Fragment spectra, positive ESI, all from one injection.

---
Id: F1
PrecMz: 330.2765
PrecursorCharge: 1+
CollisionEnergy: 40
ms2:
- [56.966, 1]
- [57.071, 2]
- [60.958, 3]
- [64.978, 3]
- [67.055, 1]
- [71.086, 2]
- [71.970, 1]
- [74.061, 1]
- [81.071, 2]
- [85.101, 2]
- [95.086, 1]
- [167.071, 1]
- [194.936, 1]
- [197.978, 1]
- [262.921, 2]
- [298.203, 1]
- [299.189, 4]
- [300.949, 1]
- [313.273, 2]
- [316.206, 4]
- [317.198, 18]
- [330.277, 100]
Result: The ion is C20H37NNaO+. This ion alone may not settle the call. RT 10.4 min.

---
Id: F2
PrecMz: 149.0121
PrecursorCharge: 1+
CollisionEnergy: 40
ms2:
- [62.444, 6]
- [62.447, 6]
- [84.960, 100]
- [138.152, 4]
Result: Probably not a sample metabolite as such: calcium adduct ion, CaC3H9O4+. A better scan would help confirm this. RT 10.4 min.

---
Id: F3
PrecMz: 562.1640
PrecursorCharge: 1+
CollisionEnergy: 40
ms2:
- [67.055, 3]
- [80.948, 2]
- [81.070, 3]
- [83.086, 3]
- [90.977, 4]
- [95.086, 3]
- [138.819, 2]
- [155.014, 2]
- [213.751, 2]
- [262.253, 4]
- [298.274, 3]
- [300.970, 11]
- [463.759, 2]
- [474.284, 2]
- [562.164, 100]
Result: Fragments with one fitting formula: 95.086 C7H11+, 83.086 C6H11+, 81.070 C6H9+, 67.055 C5H7+. Ranked ion formulas (unconfirmed): C19H37N3O10PS2+ (71% of fragment height). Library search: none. RT 10.4 min.

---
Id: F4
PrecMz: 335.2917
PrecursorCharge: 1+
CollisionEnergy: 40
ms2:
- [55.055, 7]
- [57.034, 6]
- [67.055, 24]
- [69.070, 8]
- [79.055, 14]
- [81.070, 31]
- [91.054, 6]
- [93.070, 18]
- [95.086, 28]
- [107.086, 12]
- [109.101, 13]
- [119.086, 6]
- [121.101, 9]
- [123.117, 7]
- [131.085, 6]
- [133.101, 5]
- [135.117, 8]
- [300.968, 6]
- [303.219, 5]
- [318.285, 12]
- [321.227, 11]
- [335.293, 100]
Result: Fragments with one fitting formula: 135.117 C10H15+, 133.101 C10H13+, 123.117 C9H15+, 121.101 C9H13+, 119.086 C9H11+, 109.101 C8H13+, 107.086 C8H11+, 95.086 C7H11+, 93.070 C7H9+, 91.054 C7H7+, 81.070 C6H9+, 79.055 C6H7+, 69.070 C5H9+, 67.055 C5H7+, 57.034 C3H5O+, 55.055 C4H7+. Formula: undetermined. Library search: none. RT 10.4 min.

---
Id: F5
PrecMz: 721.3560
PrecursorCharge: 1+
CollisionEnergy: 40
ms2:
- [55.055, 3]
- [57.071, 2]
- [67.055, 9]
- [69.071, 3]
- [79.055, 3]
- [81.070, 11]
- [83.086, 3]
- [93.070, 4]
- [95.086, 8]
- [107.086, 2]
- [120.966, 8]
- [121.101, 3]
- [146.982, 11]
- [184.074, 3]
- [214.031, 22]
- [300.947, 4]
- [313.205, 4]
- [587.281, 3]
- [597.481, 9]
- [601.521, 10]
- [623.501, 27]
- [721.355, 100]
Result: C39H54NaO11+; most likely C39H54O11 as [M+Na]+. No structure assigned. RT 10.4 min.

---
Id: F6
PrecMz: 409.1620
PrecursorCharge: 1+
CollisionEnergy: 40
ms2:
- [55.055, 5, "C4H7+"]
- [69.071, 7, "C5H9+"]
- [81.070, 13, "C6H9+"]
- [83.086, 5, "C6H11+"]
- [90.977, 5]
- [93.070, 5, "C7H9+"]
- [95.086, 13, "C7H11+"]
- [97.065, 16, "C6H9O+"]
- [105.070, 5, "C8H9+"]
- [107.086, 8, "C8H11+"]
- [109.065, 14, "C7H9O+"]
- [109.102, 11, "C8H13+"]
- [119.086, 5, "C9H11+"]
- [121.101, 6, "C9H13+"]
- [123.117, 5, "C9H15+"]
- [133.101, 6, "C10H13+"]
- [135.117, 5, "C10H15+"]
- [145.101, 5, "C11H13+"]
- [151.075, 12, "C9H11O2+"]
- [159.117, 5, "C12H15+"]
- [215.870, 7]
- [409.162, 100, "precursor"]
Result: C22H26NaO6+; most likely C22H26O6 as [M+Na]+. No structure assigned. The spectrum may be mixed. RT 10.4 min.
Ranked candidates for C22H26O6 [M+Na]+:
eudesmin, COc1ccc(C2OCC3C(c4ccc(OC)c(OC)c4)OCC23)cc1OC 0.09
Arctigenin methyl ether, COc1ccc(CC2COC(=O)C2Cc2ccc(OC)c(OC)c2)cc1OC 0.04
something else 0.87

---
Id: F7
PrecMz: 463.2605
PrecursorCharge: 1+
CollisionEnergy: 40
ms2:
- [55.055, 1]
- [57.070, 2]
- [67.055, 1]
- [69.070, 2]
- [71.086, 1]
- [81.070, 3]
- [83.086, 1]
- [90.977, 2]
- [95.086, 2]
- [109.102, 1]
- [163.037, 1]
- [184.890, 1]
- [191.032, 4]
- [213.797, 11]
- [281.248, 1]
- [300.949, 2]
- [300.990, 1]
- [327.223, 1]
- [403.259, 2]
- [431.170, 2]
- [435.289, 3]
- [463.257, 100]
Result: Fragments with one fitting formula: 109.102 C8H13+, 95.086 C7H11+, 83.086 C6H11+, 81.070 C6H9+, 71.086 C5H11+, 69.070 C5H9+, 67.055 C5H7+, 57.070 C4H9+, 55.055 C4H7+. Formula: undetermined. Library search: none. The spectrum may be mixed. RT 10.4 min.

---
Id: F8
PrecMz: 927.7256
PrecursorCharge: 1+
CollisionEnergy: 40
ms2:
- [67.055, 5, "C5H7+"]
- [69.070, 2, "C5H9+"]
- [71.086, 2, "C5H11+"]
- [79.055, 1, "C6H7+"]
- [81.070, 5, "C6H9+"]
- [83.086, 1, "C6H11+"]
- [85.101, 1, "C6H13+"]
- [93.070, 2, "C7H9+"]
- [95.086, 4, "C7H11+"]
- [103.075, 3, "C5H11O2+"]
- [103.084, 2]
- [107.086, 1, "C8H11+"]
- [109.101, 2, "C8H13+"]
- [198.975, 1]
- [300.974, 6]
- [353.228, 7, "C27H29+"]
- [393.267, 1]
- [647.491, 2, "C39H67O7+"]
- [671.488, 3, "C39H68NaO7+"]
- [709.760, 2]
- [791.477, 2]
- [927.725, 100, "precursor"]
Result: C55H100NaO9+; most likely C55H100O9 as [M+Na]+. No structure assigned. RT 10.4 min.

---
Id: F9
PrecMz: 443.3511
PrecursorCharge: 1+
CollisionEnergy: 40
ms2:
- [55.055, 12, "C4H7+"]
- [56.965, 11]
- [69.070, 16, "C5H9+"]
- [79.055, 14, "C6H7+"]
- [81.070, 36, "C6H9+"]
- [83.086, 12, "C6H11+"]
- [90.977, 13]
- [93.070, 11, "C7H9+"]
- [95.086, 21, "C7H11+"]
- [97.065, 90, "C6H9O+"]
- [107.085, 18, "C8H11+"]
- [109.065, 100, "C7H9O+"]
- [109.101, 17, "C8H13+"]
- [119.085, 10]
- [121.101, 11, "C9H13+"]
- [123.080, 14, "C8H11O+"]
- [135.116, 12]
- [147.117, 11, "C11H15+"]
- [214.185, 23]
- [323.227, 11]
- [341.236, 36]
- [383.294, 11, "C26H39O2+"]
Result: C29H47O3+; most likely C29H46O3 as [M+H]+. No structure assigned. Class: Steroids and steroid derivatives. RT 10.4 min.
Ranked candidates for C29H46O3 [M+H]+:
C=CC(CCC(C)C1CCC2C3CCC4=CC(=O)CCC4(C)C3CCC12C)(OO)C(C)C 0.26
CC12CCC(=O)C=C1CCC1C2CCC2(C)C(CCCCCCCCCC(=O)O)CCC12 0.04
Testosterone decanoate, CCCCCCCCCC(=O)OC1CCC2C3CCC4=CC(=O)CCC4(C)C3CCC12C 0.04
CCC(CCC(C)C1CCC2C3CCC4=CC(=O)CCC4(C)C3CCC12C)C(C)C(=O)O 0.03
something else 0.63

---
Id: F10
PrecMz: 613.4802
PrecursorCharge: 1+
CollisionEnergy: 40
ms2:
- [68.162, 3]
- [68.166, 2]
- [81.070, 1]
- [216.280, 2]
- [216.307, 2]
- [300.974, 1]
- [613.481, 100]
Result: The ion is C37H66NaO5+. This ion alone may not settle the call. RT 10.4 min.

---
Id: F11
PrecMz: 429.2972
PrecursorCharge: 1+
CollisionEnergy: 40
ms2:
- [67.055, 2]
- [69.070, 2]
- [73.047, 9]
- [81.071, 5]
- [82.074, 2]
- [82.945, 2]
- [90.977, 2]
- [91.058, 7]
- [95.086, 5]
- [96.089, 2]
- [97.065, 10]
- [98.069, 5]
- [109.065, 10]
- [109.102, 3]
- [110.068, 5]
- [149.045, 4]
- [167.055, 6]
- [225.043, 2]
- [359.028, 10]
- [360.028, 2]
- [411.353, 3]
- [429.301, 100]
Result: Fragments with one fitting formula: 109.102 C8H13+, 109.065 C7H9O+, 97.065 C6H9O+, 95.086 C7H11+, 81.071 C6H9+, 69.070 C5H9+, 67.055 C5H7+. Formula: undetermined. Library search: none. RT 10.4 min.

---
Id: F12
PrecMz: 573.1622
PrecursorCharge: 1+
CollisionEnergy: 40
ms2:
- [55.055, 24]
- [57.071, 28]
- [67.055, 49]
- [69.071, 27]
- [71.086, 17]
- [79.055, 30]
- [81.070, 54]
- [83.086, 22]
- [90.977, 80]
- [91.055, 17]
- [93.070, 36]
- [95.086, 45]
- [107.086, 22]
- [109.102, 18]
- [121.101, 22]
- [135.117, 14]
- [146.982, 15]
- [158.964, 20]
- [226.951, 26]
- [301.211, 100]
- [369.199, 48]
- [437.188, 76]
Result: Fragments with one fitting formula: 135.117 C10H15+, 121.101 C9H13+, 109.102 C8H13+, 107.086 C8H11+, 95.086 C7H11+, 93.070 C7H9+, 91.055 C7H7+, 83.086 C6H11+, 81.070 C6H9+, 79.055 C6H7+, 71.086 C5H11+, 69.071 C5H9+, 67.055 C5H7+, 57.071 C4H9+, 55.055 C4H7+. Formula: undetermined. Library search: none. The spectrum may be mixed. RT 10.4 min.

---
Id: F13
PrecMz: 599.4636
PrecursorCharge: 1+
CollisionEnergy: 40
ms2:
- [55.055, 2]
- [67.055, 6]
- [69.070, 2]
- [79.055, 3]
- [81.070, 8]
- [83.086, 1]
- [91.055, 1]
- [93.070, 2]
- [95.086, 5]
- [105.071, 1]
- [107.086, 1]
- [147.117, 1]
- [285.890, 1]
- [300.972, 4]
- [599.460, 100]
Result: Fragments with one fitting formula: 147.117 C11H15+, 107.086 C8H11+, 105.071 C8H9+, 95.086 C7H11+, 93.070 C7H9+, 91.055 C7H7+, 83.086 C6H11+, 81.070 C6H9+, 79.055 C6H7+, 69.070 C5H9+, 67.055 C5H7+, 55.055 C4H7+. Formula: undetermined. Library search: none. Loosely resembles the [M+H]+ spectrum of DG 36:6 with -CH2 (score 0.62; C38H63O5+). RT 10.4 min.

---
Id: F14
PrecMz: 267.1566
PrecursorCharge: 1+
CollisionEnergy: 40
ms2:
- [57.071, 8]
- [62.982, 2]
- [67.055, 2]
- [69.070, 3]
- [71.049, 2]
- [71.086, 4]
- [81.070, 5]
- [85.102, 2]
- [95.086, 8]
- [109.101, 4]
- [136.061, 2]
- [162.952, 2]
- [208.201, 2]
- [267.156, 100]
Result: Fragments with one fitting formula: 109.101 C8H13+, 95.086 C7H11+, 81.070 C6H9+, 71.086 C5H11+, 71.049 C4H7O+, 69.070 C5H9+, 67.055 C5H7+, 57.071 C4H9+. Ranked ion formulas (unconfirmed): C13H24NaO4+ (72% of fragment height). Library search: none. RT 10.5 min.

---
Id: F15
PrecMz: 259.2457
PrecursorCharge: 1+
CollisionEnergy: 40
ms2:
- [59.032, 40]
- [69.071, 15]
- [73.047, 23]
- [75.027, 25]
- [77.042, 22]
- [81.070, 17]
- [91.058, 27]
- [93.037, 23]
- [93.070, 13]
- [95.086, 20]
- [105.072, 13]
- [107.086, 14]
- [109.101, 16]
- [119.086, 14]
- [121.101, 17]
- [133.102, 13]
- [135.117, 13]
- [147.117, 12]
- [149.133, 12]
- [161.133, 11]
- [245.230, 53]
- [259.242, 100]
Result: Formula: undetermined. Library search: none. RT 10.5 min.

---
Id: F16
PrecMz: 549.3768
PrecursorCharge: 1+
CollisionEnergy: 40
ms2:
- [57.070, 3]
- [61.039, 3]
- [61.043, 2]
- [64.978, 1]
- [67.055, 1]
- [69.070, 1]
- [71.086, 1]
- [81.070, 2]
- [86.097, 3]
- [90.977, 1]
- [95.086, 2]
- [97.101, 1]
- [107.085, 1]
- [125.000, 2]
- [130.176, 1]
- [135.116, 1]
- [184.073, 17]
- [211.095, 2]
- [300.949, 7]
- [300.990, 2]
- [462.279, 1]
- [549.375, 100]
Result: Fragments with one fitting formula: 135.116 C10H15+, 97.101 C7H13+, 95.086 C7H11+, 86.097 C5H12N+, 81.070 C6H9+, 71.086 C5H11+, 69.070 C5H9+, 67.055 C5H7+, 57.070 C4H9+. Formula: undetermined. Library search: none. RT 10.5 min.

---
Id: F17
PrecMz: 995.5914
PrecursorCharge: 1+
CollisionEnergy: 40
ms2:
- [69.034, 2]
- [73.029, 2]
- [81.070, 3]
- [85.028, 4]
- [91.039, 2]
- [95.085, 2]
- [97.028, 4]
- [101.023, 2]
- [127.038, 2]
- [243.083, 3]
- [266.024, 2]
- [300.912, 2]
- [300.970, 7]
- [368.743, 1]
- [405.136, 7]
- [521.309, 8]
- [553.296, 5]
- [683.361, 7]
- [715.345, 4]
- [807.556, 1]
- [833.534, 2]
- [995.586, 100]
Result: Fragments with one fitting formula: 101.023 C4H5O3+, 95.085 C7H11+, 91.039 C3H7O3+, 85.028 C4H5O2+, 81.070 C6H9+, 73.029 C3H5O2+, 69.034 C4H5O+. Formula: undetermined. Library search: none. RT 10.5 min.

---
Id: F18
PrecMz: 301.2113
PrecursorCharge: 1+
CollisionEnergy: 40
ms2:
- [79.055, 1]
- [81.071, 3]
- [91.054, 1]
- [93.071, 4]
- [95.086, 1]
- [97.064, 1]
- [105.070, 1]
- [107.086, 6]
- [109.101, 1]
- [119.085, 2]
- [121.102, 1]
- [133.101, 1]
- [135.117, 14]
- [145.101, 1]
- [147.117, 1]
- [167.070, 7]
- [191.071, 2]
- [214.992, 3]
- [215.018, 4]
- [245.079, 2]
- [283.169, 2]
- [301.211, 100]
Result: Fragments with one fitting formula: 135.117 C10H15+, 121.102 C9H13+, 109.101 C8H13+, 107.086 C8H11+, 95.086 C7H11+, 93.071 C7H9+, 91.054 C7H7+, 81.071 C6H9+, 79.055 C6H7+. Formula: undetermined. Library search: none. The spectrum may be mixed. RT 10.5 min.

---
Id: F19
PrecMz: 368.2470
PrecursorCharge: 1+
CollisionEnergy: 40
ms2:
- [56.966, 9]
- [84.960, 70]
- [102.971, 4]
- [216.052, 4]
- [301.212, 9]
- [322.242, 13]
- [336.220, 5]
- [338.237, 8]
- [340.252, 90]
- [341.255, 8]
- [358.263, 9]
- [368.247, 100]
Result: Neutral losses: CO to 340.252, CH2O2 to 322.242. Formula: undetermined. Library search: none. RT 10.5 min.

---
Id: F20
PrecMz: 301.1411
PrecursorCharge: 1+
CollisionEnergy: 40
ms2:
- [79.055, 1, "C6H7+"]
- [81.070, 3, "C6H9+"]
- [91.055, 1, "C7H7+"]
- [93.070, 5, "C7H9+"]
- [95.086, 2, "C7H11+"]
- [105.070, 1, "C8H9+"]
- [107.086, 6, "C8H11+"]
- [109.065, 1, "C7H9O+"]
- [109.101, 1, "C8H13+"]
- [119.086, 2, "C9H11+"]
- [121.102, 1, "C9H13+"]
- [133.101, 1, "C10H13+"]
- [135.117, 15, "C10H15+"]
- [147.117, 1, "C11H15+"]
- [167.070, 6, "C9H11O3+"]
- [191.071, 2, "C11H11O3+"]
- [205.086, 1, "C12H13O3+"]
- [207.102, 1, "C12H15O3+"]
- [245.078, 2, "C12H14NaO4+"]
- [255.175, 1]
- [283.170, 2]
- [301.141, 100, "precursor"]
Result: C16H22NaO4+; most likely C16H22O4 as [M+Na]+. No structure assigned. The spectrum may be mixed. RT 10.5 min.
Ranked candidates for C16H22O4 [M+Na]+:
Diisobutyl phthalate, CC(C)COC(=O)c1ccccc1C(=O)OCC(C)C 0.06
Dibutyl terephthalate, CCCCOC(=O)c1ccc(C(=O)OCCCC)cc1 0.04
CCC(C)C(O)=C1C(=O)C(CC=C(C)C)C(=O)C=C1O 0.03
something else 0.87

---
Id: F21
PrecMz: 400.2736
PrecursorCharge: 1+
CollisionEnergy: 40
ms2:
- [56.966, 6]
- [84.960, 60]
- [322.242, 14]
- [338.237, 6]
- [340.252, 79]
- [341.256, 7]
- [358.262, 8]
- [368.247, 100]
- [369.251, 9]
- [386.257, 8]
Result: Neutral losses: CH4O to 368.247, C2H4O2 to 340.252. Formula: undetermined. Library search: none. RT 10.5 min.

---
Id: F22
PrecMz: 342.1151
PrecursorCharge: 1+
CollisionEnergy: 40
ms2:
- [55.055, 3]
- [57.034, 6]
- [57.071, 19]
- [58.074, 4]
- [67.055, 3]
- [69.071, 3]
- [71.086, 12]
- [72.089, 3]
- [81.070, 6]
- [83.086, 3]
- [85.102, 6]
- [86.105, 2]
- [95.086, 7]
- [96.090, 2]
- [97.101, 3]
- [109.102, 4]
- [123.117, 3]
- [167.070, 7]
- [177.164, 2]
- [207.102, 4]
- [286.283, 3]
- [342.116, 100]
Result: Fragments with one fitting formula: 123.117 C9H15+, 109.102 C8H13+, 97.101 C7H13+, 95.086 C7H11+, 85.102 C6H13+, 83.086 C6H11+, 81.070 C6H9+, 71.086 C5H11+, 69.071 C5H9+, 67.055 C5H7+, 57.071 C4H9+, 57.034 C3H5O+, 55.055 C4H7+. Ranked ion formulas (unconfirmed): C13H21NNaO8+ (84% of fragment height); C19H20NO3S+ (80% of fragment height). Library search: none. RT 10.5 min.

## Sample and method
Species: Triticum aestivum
MS platform: Thermo Q Exactive HF-X Orbitrap
Sample metadata: strain: Zhengmai 7698; extract: 80% methanol; material: grain; method: positive polarity, C18; chromatography: Reversed phase; Thermo Hypersil GOLD C18 (100 x 2.1mm, 1.9um); sample source: wheat grains
Dataset: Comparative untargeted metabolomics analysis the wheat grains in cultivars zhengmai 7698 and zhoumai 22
